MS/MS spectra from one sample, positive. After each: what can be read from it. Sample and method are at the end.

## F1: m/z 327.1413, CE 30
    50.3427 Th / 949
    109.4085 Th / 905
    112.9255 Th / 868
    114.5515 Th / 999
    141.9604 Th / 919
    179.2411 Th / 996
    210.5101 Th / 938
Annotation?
Best ion formula, uncertain: C14H24NaO7+. Another ion of the same compound would help confirm this. Much of the strong signal is not assigned to this ion. The spectrum may be mixed. RT = 1620 s

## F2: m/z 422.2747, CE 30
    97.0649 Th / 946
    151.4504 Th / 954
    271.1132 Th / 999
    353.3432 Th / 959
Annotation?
Best ion formula, uncertain: C20H40NO8+. Another ion of the same compound would help confirm this. Much of the strong signal is not assigned to this ion. RT = 1621 s

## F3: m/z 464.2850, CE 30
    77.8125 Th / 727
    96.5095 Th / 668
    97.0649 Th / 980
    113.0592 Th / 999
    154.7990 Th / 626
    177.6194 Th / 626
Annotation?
Best ion formula, uncertain: C22H42NO9+. A better scan would help confirm this. Much of the strong signal is not assigned to this ion. RT = 1619 s

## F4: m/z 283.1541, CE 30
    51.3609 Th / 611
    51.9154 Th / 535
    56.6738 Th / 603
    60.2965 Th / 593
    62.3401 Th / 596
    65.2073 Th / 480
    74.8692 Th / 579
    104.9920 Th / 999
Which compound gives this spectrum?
Best ion formula, uncertain: C15H23O5+. Another ion of the same compound would help confirm this. Much of the strong signal is not assigned to this ion. The spectrum may be mixed. RT = 1618 s

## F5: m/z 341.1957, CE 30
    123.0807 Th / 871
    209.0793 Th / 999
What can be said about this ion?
Best ion formula, uncertain: C18H29O6+. A better scan would help confirm this. The spectrum may be mixed. RT = 1620 s

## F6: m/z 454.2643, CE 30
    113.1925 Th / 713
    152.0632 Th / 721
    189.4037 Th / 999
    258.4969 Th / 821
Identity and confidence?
Best ion formula, uncertain: C20H40NO10+. Another ion of the same compound would help confirm this. Much of the strong signal is not assigned to this ion. RT = 1619 s

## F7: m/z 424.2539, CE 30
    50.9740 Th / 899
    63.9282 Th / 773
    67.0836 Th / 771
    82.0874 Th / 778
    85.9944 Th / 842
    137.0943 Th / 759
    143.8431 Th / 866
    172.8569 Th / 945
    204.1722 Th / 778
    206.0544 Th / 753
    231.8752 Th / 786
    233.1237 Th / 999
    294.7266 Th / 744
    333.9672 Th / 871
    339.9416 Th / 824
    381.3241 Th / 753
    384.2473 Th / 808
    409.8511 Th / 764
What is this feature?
Best ion formula, uncertain: C19H38NO9+. Another ion of the same compound would help confirm this. Much of the strong signal is not assigned to this ion. RT = 1621 s

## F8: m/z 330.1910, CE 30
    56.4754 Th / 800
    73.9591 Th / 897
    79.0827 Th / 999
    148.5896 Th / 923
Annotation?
Best ion formula, uncertain: C16H28NO6+. A better scan would help confirm this. Much of the strong signal is not assigned to this ion. The spectrum may be mixed. RT = 1619 s

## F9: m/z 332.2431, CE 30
    71.7129 Th / 556
    73.0652 Th / 620 C4H9O+
    88.1116 Th / 999 C5H14N+
    119.3352 Th / 529
    169.0865 Th / 869 C9H13O3+
    174.6508 Th / 668
Which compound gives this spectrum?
Best ion formula, uncertain: C17H34NO5+. Estimated probability 0.89. The spectrum may be mixed. RT = 1618 s

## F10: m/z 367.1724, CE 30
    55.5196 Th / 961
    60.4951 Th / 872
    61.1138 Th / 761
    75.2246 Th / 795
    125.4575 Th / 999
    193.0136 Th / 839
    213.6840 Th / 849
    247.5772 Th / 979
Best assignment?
Composition C17H28NaO7+; not identified further. Another ion of the same compound would help confirm this. Much of the strong signal is not assigned to this ion. RT = 1620 s

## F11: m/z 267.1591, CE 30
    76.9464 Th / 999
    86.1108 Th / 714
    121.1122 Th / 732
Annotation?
Best ion formula, uncertain: C15H23O4+. A better scan would help confirm this. Much of the strong signal is not assigned to this ion. RT = 1618 s

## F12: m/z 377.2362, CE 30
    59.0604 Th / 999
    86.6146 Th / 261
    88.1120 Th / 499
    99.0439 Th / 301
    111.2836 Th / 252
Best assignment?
Best ion formula, uncertain: C18H34NO7+. What was isolated is the M+1 isotope of that ion. The spectrum may be mixed. RT = 1620 s

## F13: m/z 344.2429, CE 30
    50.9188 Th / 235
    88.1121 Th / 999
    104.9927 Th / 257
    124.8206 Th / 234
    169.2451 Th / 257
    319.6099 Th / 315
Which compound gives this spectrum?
Best ion formula, uncertain: C18H34NO5+. A better scan would help confirm this. Much of the strong signal is not assigned to this ion. The spectrum may be mixed. RT = 1619 s

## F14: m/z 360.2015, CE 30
    59.0599 Th / 390
    74.0966 Th / 576 C4H12N+
    77.5089 Th / 333
    85.3659 Th / 381
    88.1120 Th / 999 C5H14N+
Annotation?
Best ion formula, uncertain: C17H30NO7+. A better scan would help confirm this. Estimated probability 0.74. The spectrum may be mixed. RT = 1619 s

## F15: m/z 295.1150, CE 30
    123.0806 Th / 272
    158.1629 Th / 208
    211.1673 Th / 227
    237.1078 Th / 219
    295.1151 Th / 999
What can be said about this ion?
Composition C13H20NaO6+; not identified further. Another ion of the same compound would help confirm this. The spectrum may be mixed. RT = 1620 s

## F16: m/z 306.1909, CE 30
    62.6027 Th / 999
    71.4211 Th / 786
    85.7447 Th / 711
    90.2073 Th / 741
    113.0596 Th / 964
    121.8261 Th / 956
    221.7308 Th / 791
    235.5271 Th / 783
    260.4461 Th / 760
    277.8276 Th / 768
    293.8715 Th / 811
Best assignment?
Best ion formula, uncertain: C14H28NO6+. Much of the strong signal is not assigned to this ion. RT = 1621 s

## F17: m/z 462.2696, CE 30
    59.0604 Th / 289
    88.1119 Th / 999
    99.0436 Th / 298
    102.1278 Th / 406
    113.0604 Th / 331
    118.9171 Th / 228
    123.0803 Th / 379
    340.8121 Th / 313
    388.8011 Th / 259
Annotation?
Candidate ion formulas, none certain: C22H40NO9+, score 0.60. Under C22H40NO9+: fragments: 123.0803 C8H11O+, 113.0604 C6H9O2+, 99.0436 C5H7O2+. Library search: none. The spectrum may be mixed. RT = 1621 s

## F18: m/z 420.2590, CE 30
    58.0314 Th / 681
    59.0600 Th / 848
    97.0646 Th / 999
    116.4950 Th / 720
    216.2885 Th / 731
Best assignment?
Best ion formula, uncertain: C20H38NO8+. A better scan would help confirm this. Much of the strong signal is not assigned to this ion. RT = 1620 s

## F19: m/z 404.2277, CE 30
    88.1117 Th / 999 C5H14N+
    99.0437 Th / 572 C5H7O2+
    131.1688 Th / 326
    143.0124 Th / 298
    167.8951 Th / 370
    212.2496 Th / 348
    236.1514 Th / 364
What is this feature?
Best ion formula, uncertain: C19H34NO8+. Another ion of the same compound would help confirm this. Estimated probability 0.81. The spectrum may be mixed. RT = 1618 s

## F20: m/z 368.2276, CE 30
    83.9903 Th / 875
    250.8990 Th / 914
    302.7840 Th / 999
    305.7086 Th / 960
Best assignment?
Best ion formula, uncertain: C16H34NO8+. Another ion of the same compound would help confirm this. Much of the strong signal is not assigned to this ion. RT = 1621 s

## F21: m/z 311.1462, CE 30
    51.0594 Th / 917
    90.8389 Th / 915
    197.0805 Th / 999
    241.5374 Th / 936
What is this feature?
Best ion formula, uncertain: C14H24NaO6+. Another ion of the same compound would help confirm this. Much of the strong signal is not assigned to this ion. The spectrum may be mixed. RT = 1618 s

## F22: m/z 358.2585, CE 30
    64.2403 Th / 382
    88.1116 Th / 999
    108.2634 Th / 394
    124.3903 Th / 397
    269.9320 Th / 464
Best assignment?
Best ion formula, uncertain: C19H36NO5+. A better scan would help confirm this. Much of the strong signal is not assigned to this ion. The spectrum may be mixed. RT = 1620 s

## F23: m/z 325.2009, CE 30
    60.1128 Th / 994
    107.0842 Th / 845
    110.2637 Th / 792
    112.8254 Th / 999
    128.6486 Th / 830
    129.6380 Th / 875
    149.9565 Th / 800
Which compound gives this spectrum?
Best ion formula, uncertain: C18H29O5+. Another ion of the same compound would help confirm this. Much of the strong signal is not assigned to this ion. RT = 1620 s

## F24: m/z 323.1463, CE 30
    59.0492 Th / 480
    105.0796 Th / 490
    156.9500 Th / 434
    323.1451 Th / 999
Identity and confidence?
Composition C15H24NaO6+; not identified further. Another ion of the same compound would help confirm this. RT = 1618 s

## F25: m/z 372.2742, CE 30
    73.9102 Th / 337
    74.0960 Th / 421 C4H12N+
    88.1121 Th / 999 C5H14N+
    102.1276 Th / 419 C6H16N+
Best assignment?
Best ion formula, uncertain: C20H38NO5+. Estimated probability 0.61. The spectrum may be mixed. RT = 1618 s

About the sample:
Species: Caenorhabditis elegans
Acquired on: Thermo Orbitrap ID-X Tribrid
Genotype: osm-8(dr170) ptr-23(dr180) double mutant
Material: whole worms (day 1 adults)
Time: day 1 adult
Medium: NGM plates with OP50, 51 mM NaCl
Method: positive mode lipidomics, C18
Run details: chromatography: Reversed phase; Thermo Accucore Vanquish C18+ UHPLC (100 x 2.1mm, 1.5um)
Data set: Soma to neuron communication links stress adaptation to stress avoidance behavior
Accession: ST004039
